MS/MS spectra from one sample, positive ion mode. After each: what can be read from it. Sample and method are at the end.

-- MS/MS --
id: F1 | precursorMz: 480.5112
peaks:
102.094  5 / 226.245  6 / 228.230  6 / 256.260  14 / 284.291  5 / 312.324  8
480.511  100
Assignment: Composition C32H66NO+; not identified further. This scan alone may not settle the call. Retention time: 10.6 min.

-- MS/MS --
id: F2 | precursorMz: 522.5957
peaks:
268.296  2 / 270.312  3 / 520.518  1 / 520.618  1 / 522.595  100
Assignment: Composition C36H76N+; not identified further. Retention time: 11.2 min.

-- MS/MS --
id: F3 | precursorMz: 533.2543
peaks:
237.143  3 / 257.084  3 / 392.153  4 / 441.212  3 / 442.218  3 / 445.223  4 (C26H29N4O3+ loss of C7H4)
456.237  5 / 459.220  4 / 461.239  5 / 470.249  4 / 471.254  7 (C32H31N4+ loss of CH2O3) / 472.222  4
473.233  4 (C31H29N4O+ loss of C2H4O2) / 477.261  3 (C31H33N4O+ loss of C2O2) / 478.266  4 / 485.200  4 / 486.206  4 / 487.254  9
490.233  3 / 500.220  10 (C32H28N4O2+•) / 501.225  7 (C32H29N4O2+ loss of CH4O) / 505.256  10 (C32H33N4O2+ loss of CO) / 515.086  3 / 515.243  68 (C33H31N4O2+ loss of H2O)
516.247  28 / 517.251  5 / 518.222  5 / 533.254  100 (C33H33N4O3+ (precursor))
Assignment: Best ion formula, uncertain: C33H33N4O3+. This scan alone may not settle the call. Retention time: 8.2 min.

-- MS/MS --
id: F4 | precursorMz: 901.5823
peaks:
178.126  5 / 488.188  5 / 503.246  6 / 504.269  7 / 515.239  12 (C32H35O6+) / 531.236  21 (C33H31N4O3+)
532.242  19 (C30H34N3O6+) / 559.233  36 (C34H31N4O4+) / 560.234  15 / 561.236  5 / 561.307  5 / 562.258  5 (C36H36NO5+)
563.263  55 (C34H35N4O4+) / 564.268  28 (C34H36N4O4+•) / 565.261  6 / 566.281  6 / 575.265  7 (C35H35N4O4+) / 590.249  10 (C37H36NO6+)
591.259  100 (C35H35N4O5+) / 592.261  50 / 592.534  5 / 593.263  13 / 622.279  17 (C36H38N4O6+•) / 623.286  56 (C36H39N4O6+)
624.290  35 (C36H40N4O6+•) / 626.286  5 / 869.548  6 / 901.582  78 (C56H77N4O6+ (precursor))
Assignment: Ion C56H77N4O6+, likely [M+H]+ of C56H76N4O6; structure open. Retention time: 10.8 min.
Chance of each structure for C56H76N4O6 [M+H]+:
  0.19 C=CC1=C(C)C2=NC1=CC1=NC(=CC3=C(C)C4=C(O)C(OC)(C(=O)OC)C(=C5NC(=C2)C(C)C5CCC(=O)OCC=C(C)CCCC(C)CCCC(C)CCCC(C)C)C4=N3)C(CC)=C1C
  0.81 none of these

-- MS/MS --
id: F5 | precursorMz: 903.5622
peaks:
477.263  8 / 503.246  30 (C25H35N4O7+) / 521.254  22 / 522.265  11 (C37H34N2O+•) / 537.246  29 (C32H33N4O4+) / 538.184  9 (C32H28NO7+)
538.256  49 / 539.259  15 / 563.261  17 / 564.273  8 (C36H38NO5+) / 565.246  47 (C35H35NO6+•) / 566.247  17
570.234  8 (C33H34N2O7+•) / 581.278  11 (C36H39NO6+•) / 582.281  10 (C36H40NO6+) / 591.265  15 / 592.256  15 (C36H36N2O6+•) / 606.245  21 (C37H36NO7+)
607.253  20 (C35H35N4O6+) / 608.258  20 (C35H36N4O6+•) / 609.265  15 / 623.278  19 / 625.265  54 (C35H37N4O7+) / 626.269  25
858.562  9 (C54H74N4O5+•) / 886.538  9 (C55H72N3O7+ loss of NH3) / 901.583  19 / 903.560  100 (C55H75N4O7+ (precursor))
Assignment: Best ion formula, uncertain: C55H75N4O7+. Retention time: 11.4 min.

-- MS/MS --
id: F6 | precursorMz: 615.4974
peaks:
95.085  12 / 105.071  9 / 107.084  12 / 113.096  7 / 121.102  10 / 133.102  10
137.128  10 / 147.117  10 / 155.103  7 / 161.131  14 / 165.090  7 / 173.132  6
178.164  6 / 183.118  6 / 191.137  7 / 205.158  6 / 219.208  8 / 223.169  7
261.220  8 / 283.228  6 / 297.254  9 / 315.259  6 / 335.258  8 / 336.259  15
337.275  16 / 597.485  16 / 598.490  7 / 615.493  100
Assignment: Composition C39H67O5+; not identified further. Retention time: 10.4 min.

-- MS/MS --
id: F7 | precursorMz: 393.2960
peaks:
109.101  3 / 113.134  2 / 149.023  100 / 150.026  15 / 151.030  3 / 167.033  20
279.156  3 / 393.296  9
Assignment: Ion C22H42NaO4+, likely [M+Na]+ of C22H42O4; structure open. Retention time: 9.4 min.

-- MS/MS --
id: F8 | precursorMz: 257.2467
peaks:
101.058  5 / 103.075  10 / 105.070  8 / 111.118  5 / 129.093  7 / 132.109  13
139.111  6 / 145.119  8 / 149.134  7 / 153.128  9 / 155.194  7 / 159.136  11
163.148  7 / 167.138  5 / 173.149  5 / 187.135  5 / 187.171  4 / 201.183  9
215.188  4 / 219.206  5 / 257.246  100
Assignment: Composition C16H33O2+; not identified further. Retention time: 8.2 min.

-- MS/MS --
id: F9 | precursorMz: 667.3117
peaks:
408.221  4 / 421.238  10 / 422.244  14 / 423.250  5 / 451.212  7 / 452.220  8 (C30H30NO3+)
465.228  17 (C29H29N4O2+) / 466.232  10 (C26H32N3O5+) / 492.211  6 (C27H30N3O6+) / 503.242  16 / 504.244  7 / 521.293  11
522.296  10 / 523.297  5 (C37H37N3+•) / 549.286  26 / 550.290  12 / 551.262  9 (C33H35N4O4+) / 565.281  8 (C34H37N4O4+)
566.289  21 (C36H40NO5+) / 567.288  12 / 568.299  5 / 575.264  11 (C35H35N4O4+ loss of C3H8O3) / 576.268  6 (C32H38N3O7+ loss of C6H5N) / 577.279  6 (C35H37N4O4+ loss of C3H6O3)
593.274  9 (C35H37N4O5+ loss of C3H6O2) / 594.281  7 (C37H40NO6+ loss of CH3N3O) / 649.300  8 (C38H41N4O6+ loss of H2O) / 667.312  100 (C38H43N4O7+ (precursor))
Assignment: Ion C38H43N4O7+, likely [M+H]+ of C38H42N4O7; structure open. This scan alone may not settle the call. Retention time: 9.2 min.
Chance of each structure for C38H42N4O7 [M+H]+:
  0.36 C=Cc1c(C)c2cc3nc(c4c5nc(cc6[nH]c(cc1[nH]2)c(C)c6CC)C(C)=C5C(=O)OC4(O)C(=O)OCC)C(CCC(=O)OCC)C3C
  0.05 COC(=O)CCC1=C(C)C2=NC1=CC1=NC(=Cc3[nH]c(c(=C(C)O)c3C)=CC3=NC(=C2)C(CCC(=O)OC)=C3C)C(C)=C1CCC(=O)OC
  0.03 CCOC(=O)CC(O)=c1c(C)c2[nH]c1=CC1=NC(=CC3=NC(=CC4=NC(=C2)C(C)=C4CCC(=O)OC)C(CCC(=O)OC)=C3C)C(C)=C1C
  0.56 none of these

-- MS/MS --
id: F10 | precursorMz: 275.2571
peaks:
109.101  5 (C8H13+) / 135.115  5 / 136.117  5 / 173.151  9 / 187.172  4 / 191.182  3
199.169  3 / 219.215  6 / 237.217  8 / 257.247  100 (C16H33O2+ loss of H2O) / 258.248  20 / 275.258  41 (C16H35O3+ (precursor))
Assignment: Best ion formula, uncertain: C16H35O3+. Another ion of the same compound would help confirm this. Retention time: 8.2 min.

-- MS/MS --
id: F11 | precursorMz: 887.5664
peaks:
475.217  4 (C35H27N2+) / 477.250  4 / 485.225  5 (C38H29+) / 503.240  7 / 504.251  4 (C34H34NO3+) / 515.243  4
516.248  9 (C30H34N3O5+) / 531.238  29 (C33H31N4O3+) / 532.242  16 (C30H34N3O6+) / 536.243  6 (C34H34NO5+) / 548.242  18 (C35H34NO5+) / 549.252  37 (C35H35NO5+•)
550.250  13 / 559.234  36 (C34H31N4O4+) / 560.227  9 / 576.232  4 / 578.246  4 / 591.259  100 (C35H35N4O5+)
592.264  33 / 593.265  7 / 608.265  23 / 609.271  50 (C35H37N4O6+) / 610.269  21 / 611.277  5
869.546  8 / 870.551  5 / 884.622  5 / 887.567  51 (C55H75N4O6+ (precursor))
Assignment: Best ion formula, uncertain: C55H75N4O6+. Likely class: Tetrapyrroles and derivatives. This scan alone may not settle the call. Retention time: 11.4 min.
Chance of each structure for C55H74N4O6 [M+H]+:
  0.14 Bacteriochlorophyll B, CC=C1c2cc3[nH]c4c(c3C)C(=O)C(C(=O)OC)c4c3nc(cc4[nH]c(cc(n2)C1C)c(C(C)=O)c4C)C(C)C3CCC(=O)OCC=C(C)CCCC(C)CCCC(C)CCCC(C)C
  0.05 C=Cc1c2[nH]c(c1C)C=C1NC(=C3c4[nH]c(c(C)c4C(=O)C3C(=O)OC)C=c3[nH]c(c(C=O)c3CC)=C2)C(CCC(=O)OCC=C(C)CCCC(C)CCCC(C)CCCC(C)C)C1C
  0.03 C=Cc1c(=CO)c2cc3nc(c4c5nc(cc6[nH]c(cc1[nH]2)c(C)c6CC)=C(C)C5=C(O)C4C(=O)OC)C(CCC(=O)OCC=C(C)CCCC(C)CCCC(C)CCCC(C)C)C3C
  0.78 none of these

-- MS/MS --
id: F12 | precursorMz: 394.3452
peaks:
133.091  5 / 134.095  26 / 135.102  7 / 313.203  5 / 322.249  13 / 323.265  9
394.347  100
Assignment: Best ion formula, uncertain: C28H44N+. This scan alone may not settle the call. Retention time: 10.4 min.

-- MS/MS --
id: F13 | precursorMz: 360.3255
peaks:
103.053  5 (C8H7+) / 104.999  5 / 105.070  50 (C8H9+) / 106.073  6 / 122.097  13 / 256.257  4
257.268  4 / 360.324  100 (C24H42NO+ (precursor))
Assignment: Composition C24H42NO+; not identified further. This scan alone may not settle the call. Retention time: 9.0 min.

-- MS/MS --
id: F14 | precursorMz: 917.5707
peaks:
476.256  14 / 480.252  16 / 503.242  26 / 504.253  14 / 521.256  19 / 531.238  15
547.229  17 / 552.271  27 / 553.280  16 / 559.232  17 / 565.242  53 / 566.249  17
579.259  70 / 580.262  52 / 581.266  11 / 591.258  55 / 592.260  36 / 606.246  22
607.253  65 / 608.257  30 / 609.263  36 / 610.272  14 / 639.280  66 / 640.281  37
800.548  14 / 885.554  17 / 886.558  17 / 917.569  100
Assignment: Best ion formula, uncertain: C56H75N4O7+. What was isolated is the M+2 isotope of that ion. Retention time: 11.1 min.

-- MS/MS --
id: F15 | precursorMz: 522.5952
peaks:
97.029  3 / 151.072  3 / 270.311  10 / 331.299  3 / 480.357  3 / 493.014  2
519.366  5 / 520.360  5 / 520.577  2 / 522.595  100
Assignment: Best ion formula, uncertain: C36H76N+. Retention time: 10.2 min.

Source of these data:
Source: Alcyonacea (coral)
Mass spectrometer: maXis 4G
Preparation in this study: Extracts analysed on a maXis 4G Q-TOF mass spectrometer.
This injection: material: coral extract; method: maXis 4G, LC-MS/MS
Dataset: SIO coral
MassIVE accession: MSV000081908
